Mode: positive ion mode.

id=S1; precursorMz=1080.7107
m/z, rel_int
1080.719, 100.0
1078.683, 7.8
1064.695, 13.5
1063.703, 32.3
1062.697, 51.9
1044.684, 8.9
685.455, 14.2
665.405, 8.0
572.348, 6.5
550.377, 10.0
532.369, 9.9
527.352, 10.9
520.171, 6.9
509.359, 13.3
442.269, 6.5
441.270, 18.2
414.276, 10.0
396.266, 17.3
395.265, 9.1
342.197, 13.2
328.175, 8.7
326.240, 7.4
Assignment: Precursor loses H2O to 1062.697, 2 H2O to 1044.684. No formula scored well. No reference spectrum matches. Observed at 1812 s.

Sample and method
Organism: Bacillus velezensis
Acquired on: micrOTOF-Q II
Preparation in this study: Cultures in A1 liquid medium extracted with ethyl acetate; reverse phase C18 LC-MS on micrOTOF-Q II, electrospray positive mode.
This injection: method: C18 reverse phase, ESI positive, micrOTOF-Q II; material: bacterial culture extract; medium: A1 liquid medium; extract: ethyl acetate; insecticidal activity class: C
Study: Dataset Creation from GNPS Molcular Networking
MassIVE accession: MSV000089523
